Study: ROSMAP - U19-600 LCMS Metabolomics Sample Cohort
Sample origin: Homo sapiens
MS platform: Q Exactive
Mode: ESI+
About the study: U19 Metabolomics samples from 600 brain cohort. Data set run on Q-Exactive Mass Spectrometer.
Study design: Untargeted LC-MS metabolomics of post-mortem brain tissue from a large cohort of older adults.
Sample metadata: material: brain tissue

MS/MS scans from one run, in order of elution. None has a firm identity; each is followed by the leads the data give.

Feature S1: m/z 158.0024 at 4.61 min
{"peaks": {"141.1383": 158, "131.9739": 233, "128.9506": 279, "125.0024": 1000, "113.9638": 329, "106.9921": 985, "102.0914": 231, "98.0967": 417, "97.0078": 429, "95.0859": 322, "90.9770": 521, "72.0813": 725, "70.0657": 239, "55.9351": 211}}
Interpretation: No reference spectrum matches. No confident formula.

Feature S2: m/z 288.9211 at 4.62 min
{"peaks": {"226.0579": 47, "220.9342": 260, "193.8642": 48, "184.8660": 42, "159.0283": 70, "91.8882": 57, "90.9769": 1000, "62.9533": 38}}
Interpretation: Reads as inorganic or metal-containing ion. Estimated probability 0.80.

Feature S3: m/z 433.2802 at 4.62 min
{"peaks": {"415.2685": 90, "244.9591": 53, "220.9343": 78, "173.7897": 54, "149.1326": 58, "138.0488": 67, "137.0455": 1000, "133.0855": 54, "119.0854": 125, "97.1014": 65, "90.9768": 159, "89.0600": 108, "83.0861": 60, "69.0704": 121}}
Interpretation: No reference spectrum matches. Candidate ion formulas, none certain: C23H37N4O4+ (44% of fragment height). If right, neutral C23H36N4O4, [M+H]+. Under C23H37N4O4+: fragments: 149.1326 C11H17+, 137.0455 C5H5N4O+, 119.0854 C9H11+, 97.1014 C7H13+, 83.0861 C6H11+, 69.0704 C5H9+.

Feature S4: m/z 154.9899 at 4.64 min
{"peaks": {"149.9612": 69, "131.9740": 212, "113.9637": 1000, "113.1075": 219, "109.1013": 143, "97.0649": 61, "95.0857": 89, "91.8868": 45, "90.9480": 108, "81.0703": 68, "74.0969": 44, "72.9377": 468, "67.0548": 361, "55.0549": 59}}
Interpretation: Reads as iron adduct ion (FeC4H7N2O+). Estimated probability 0.94.

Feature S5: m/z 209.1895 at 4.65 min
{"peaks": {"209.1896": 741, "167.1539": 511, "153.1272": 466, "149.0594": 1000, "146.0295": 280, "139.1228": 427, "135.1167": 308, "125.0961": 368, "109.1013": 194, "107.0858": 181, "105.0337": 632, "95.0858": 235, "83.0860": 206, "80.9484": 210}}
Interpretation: Ion formula C14H25O+; adduct and structure open.

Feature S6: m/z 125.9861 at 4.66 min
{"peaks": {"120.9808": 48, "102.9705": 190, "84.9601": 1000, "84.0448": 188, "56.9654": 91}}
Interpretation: Reads as calcium adduct ion (CaC3H4NO2+). Estimated probability 0.65.

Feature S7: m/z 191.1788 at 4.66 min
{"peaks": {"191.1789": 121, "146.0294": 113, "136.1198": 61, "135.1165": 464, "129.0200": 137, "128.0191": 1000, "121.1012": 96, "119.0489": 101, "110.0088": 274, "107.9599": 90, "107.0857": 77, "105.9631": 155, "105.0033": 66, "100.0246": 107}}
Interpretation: Best ion formula, uncertain: C14H23+. Some main peaks are unassigned, so the spectrum may be mixed.

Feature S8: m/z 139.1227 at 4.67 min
{"peaks": {"139.1227": [1000, "C8H15N2+ precursor"], "116.9718": 105, "114.0890": 39, "113.9638": 128, "111.9684": 55, "111.0918": [69, "C6H11N2+ (C2H4 lost)"], "98.0967": [121, "C6H12N+ (C2H3N lost)"], "97.0764": [85, "C5H9N2+ (C3H6 lost)"], "96.0811": [48, "C6H10N+ (C2H5N lost)"], "74.0970": [419, "C4H12N+ (C4H3N lost)"], "72.9376": 53, "72.0813": [54, "C4H10N+ (C4H5N lost)"], "70.0657": [117, "C4H8N+ (C4H7N lost)"], "56.9655": 174}}
Interpretation: Best ion formula, uncertain: C8H15N2+. The call may need more than this one scan. Estimated probability 0.78.
Structure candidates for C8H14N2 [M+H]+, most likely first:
- 5-methyl-6-propyl-2,3-dihydropyrazine, CCCC1=NCCN=C1C, p=17%
- not listed, p=83%

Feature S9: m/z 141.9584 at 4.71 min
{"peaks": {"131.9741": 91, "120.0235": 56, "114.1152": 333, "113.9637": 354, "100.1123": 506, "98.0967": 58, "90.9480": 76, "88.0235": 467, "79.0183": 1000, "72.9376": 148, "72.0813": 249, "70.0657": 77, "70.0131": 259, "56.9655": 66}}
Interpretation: Reads as iron adduct ion (FeC3H4NO2+). This scan alone may not settle the call. Estimated probability 0.95.

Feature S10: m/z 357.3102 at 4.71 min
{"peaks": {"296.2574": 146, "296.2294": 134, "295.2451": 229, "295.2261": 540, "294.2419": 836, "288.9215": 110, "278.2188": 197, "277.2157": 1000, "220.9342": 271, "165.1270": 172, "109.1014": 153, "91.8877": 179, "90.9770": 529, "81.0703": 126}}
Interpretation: Best ion formula, uncertain: C20H41N2O3+. This ion alone may not settle the call. Some main peaks are unassigned, so the spectrum may be mixed.

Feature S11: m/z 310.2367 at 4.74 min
{"peaks": {"296.2579": 435, "295.2260": 297, "279.2312": 492, "277.2155": 654, "159.1012": [290, "C8H15O3+"], "158.1172": [1000, "C8H16NO2+"], "141.1270": [706, "C9H17O+"], "141.0907": [395, "C8H13O2+"], "121.1011": [566, "C9H13+"], "109.1012": [443, "C8H13+"], "95.0858": [716, "C7H11+"], "81.0703": [561, "C6H9+"], "71.0860": [514, "C5H11+"], "57.0705": [483, "C4H9+"]}}
Interpretation: Best ion formula, uncertain: C18H32NO3+. Estimated probability 0.82.

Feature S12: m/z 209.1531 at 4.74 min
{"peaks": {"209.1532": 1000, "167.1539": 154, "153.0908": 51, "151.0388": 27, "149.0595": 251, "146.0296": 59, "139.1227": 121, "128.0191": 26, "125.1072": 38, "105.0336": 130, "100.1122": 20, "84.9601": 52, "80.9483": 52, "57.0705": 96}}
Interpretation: Best ion formula, uncertain: C13H21O2+. This scan alone may not settle the call.

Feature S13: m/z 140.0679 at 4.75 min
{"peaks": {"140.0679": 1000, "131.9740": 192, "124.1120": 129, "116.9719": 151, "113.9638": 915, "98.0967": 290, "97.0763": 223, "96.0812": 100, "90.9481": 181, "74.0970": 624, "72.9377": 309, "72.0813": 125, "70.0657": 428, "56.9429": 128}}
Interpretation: Best ion formula, uncertain: C5H11NNaO2+. The call may need more than this one scan. Some main peaks are unassigned, so the spectrum may be mixed.

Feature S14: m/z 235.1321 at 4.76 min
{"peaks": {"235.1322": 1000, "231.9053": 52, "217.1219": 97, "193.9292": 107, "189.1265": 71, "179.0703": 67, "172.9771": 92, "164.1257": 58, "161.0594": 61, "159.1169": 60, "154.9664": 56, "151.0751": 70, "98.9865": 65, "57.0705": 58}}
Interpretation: Likely formula C14H18O3 ([M+H]+, ion C14H19O3+).

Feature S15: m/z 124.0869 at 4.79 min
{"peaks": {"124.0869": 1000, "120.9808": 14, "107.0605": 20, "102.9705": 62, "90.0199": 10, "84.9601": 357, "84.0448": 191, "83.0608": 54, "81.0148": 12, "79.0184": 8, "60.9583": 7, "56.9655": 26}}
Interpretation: Best ion formula, uncertain: C6H10N3+. This scan alone may not settle the call.

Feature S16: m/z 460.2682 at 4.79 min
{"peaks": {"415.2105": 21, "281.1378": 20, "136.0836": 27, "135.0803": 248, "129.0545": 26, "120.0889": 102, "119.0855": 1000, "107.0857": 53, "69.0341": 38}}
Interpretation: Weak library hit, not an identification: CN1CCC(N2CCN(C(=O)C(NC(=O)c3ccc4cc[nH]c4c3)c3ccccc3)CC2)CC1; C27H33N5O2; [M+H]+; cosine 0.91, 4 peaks. Candidate ion formulas, none certain: C26H38NO6+ (80% of fragment height). Under C26H38NO6+: main product ions: 135.0803 C9H11O+, 119.0855 C9H11+, 107.0857 C8H11+.

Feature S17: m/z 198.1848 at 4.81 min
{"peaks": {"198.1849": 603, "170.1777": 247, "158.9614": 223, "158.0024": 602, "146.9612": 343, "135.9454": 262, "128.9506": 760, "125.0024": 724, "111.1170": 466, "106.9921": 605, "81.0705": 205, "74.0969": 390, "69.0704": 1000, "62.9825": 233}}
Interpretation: Reads as inorganic or metal-containing ion. This scan alone may not settle the call. Estimated probability 0.78.

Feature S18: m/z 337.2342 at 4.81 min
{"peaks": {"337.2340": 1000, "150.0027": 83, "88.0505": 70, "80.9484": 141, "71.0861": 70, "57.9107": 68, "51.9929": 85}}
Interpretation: Ion formula C18H34NaO4+; adduct and structure open. This ion alone may not settle the call.

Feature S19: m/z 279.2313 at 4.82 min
{"peaks": {"279.2316": [413, "C18H31O2+ precursor"], "219.0564": 543, "164.9297": 651, "123.1167": [321, "C9H15+"], "121.1012": [508, "C9H13+"], "109.1014": [547, "C8H13+"], "107.0857": [513, "C8H11+"], "95.0858": [753, "C7H11+"], "93.0702": [369, "C7H9+"], "82.9454": 386, "81.0704": [778, "C6H9+"], "80.9483": 1000, "67.0548": [724, "C5H7+"], "57.0706": [642, "C4H9+"]}}
Interpretation: Ion formula C18H31O2+; adduct and structure open. Estimated probability 1.00.

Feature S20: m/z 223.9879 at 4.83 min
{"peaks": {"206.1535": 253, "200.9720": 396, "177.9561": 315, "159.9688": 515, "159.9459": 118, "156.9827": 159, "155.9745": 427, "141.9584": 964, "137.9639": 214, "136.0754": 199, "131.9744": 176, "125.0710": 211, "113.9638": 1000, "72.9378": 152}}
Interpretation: Reads as inorganic or metal-containing ion. Estimated probability 0.80.

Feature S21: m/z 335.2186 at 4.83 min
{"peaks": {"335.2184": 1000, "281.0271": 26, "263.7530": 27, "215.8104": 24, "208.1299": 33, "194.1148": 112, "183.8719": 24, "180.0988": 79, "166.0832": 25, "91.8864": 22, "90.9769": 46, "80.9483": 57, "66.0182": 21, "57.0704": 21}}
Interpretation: Ion formula C18H32NaO4+; adduct and structure open. This ion alone may not settle the call.

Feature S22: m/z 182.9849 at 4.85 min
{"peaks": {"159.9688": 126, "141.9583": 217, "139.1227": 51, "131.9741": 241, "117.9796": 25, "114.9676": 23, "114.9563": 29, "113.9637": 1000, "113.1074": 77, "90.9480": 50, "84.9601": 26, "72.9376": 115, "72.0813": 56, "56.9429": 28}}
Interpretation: Reads as inorganic or metal-containing ion. Estimated probability 0.80.

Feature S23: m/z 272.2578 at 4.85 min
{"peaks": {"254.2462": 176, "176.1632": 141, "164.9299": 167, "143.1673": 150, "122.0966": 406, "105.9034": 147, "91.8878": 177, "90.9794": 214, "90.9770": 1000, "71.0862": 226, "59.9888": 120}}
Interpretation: Likely formula C16H33NO2 ([M+H]+, ion C16H34NO2+). Some main peaks are unassigned, so the spectrum may be mixed.

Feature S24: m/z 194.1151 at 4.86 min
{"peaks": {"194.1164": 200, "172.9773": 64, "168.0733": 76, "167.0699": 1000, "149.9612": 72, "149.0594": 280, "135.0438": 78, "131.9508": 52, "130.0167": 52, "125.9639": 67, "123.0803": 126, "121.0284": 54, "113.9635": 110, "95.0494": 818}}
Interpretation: Best ion formula, uncertain: C9H17NNaO2+. This ion alone may not settle the call. Some main peaks are unassigned, so the spectrum may be mixed.

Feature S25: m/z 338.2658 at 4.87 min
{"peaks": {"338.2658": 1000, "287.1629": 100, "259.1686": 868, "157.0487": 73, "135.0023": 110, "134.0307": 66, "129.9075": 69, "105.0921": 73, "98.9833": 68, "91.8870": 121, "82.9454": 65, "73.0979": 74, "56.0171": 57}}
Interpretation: Ion formula C18H37NNaO3+; adduct and structure open. This ion alone may not settle the call.

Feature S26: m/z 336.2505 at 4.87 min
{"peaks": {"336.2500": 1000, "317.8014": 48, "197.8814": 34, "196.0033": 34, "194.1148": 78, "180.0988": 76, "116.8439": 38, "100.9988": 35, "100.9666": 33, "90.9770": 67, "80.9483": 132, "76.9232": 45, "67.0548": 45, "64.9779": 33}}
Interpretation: Best ion formula, uncertain: C18H35NNaO3+. This scan alone may not settle the call.

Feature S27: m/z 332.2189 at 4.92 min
{"peaks": {"332.2188": [1000, "C18H31NNaO3+ precursor"], "279.2317": [47, "C18H31O2+ (NNaO lost)"], "155.1062": [24, "C9H15O2+"], "149.0594": [36, "C9H9O2+"], "135.0028": 34, "128.9534": 30, "121.1012": [27, "C9H13+"], "109.1014": [31, "C8H13+"], "95.0858": [22, "C7H11+"], "91.8873": 26, "83.0860": [31, "C6H11+"], "82.9454": 28, "81.0704": [32, "C6H9+"], "57.0706": [27, "C4H9+"]}}
Interpretation: Best ion formula, uncertain: C18H31NNaO3+. This scan alone may not settle the call. Estimated probability 0.71.

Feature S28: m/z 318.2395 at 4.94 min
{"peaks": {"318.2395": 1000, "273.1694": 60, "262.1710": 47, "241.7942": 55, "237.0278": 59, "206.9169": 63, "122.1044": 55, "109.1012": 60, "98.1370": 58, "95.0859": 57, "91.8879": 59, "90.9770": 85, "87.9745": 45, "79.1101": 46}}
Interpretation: Ion formula C18H33NNaO2+; adduct and structure open. This ion alone may not settle the call.

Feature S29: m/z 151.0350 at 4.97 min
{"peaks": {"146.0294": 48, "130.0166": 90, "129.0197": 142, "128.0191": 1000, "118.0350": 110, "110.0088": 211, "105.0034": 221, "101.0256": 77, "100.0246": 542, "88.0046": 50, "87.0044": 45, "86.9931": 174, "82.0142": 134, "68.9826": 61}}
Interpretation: Reads as magnesium adduct ion (MgC5H7N2O2+). Estimated probability 0.79.
